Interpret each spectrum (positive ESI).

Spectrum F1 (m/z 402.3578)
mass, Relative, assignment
111.1079, 1, 
122.0590, 1, 
145.0460, 1, 
149.0825, 1, 
151.0819, 1, 
209.1593, 1, 
227.8758, 1, 
244.1824, 1, 
260.1598, 2, 
269.1904, 1, 
283.2629, 100, C18H35O2+
284.2679, 18, 
285.2662, 1, 
289.1871, 2, 
296.2809, 1, 
301.0947, 1, 
325.2653, 4, 
383.2549, 1, 
383.3027, 2, 
384.3303, 2, 
400.2757, 7, 
402.3581, 95, C23H48NO4+ precursor
Result: [M]+ of C23H48NO4; a weak lead is 2-hexadecanoyloxyethyl-bis(2-hydroxyethyl)-methylazanium, CCCCCCCCCCCCCCCC(=O)OCC[N+](C)(CCO)CCO or something close to it. A better scan would help confirm this. Estimated probability 0.62. Elutes at 367 s.
Candidates, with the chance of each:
  2-hexadecanoyloxyethyl-bis(2-hydroxyethyl)-methylazanium, CCCCCCCCCCCCCCCC(=O)OCC[N+](C)(CCO)CCO as [M]+: 0.62
  2-[2-[2-(methylamino)ethoxy]ethoxy]ethyl hexadecanoate, CCCCCCCCCCCCCCCC(=O)OCCOCCOCCNC as [M+H]+: 0.04
  something else: 0.34

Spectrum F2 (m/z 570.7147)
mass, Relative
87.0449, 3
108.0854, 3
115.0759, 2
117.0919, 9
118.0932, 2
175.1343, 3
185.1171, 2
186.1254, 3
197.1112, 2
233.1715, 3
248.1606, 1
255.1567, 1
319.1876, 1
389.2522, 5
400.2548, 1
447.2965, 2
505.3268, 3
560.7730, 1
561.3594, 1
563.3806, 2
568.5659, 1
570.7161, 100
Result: Fragments with one fitting formula: 115.0759 C6H11O2+. Elutes at 522 s.

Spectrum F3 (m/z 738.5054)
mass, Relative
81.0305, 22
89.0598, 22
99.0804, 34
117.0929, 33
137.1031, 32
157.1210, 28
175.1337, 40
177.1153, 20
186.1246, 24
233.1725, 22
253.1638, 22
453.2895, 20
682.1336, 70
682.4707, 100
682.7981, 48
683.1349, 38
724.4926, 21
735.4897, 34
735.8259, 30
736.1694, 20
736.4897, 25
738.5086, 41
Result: Fragments with one fitting formula: 99.0804 C6H11O+, 89.0598 C4H9O2+. Possible markers: 89.0598 (polyethylene glycol unit). Elutes at 573 s.
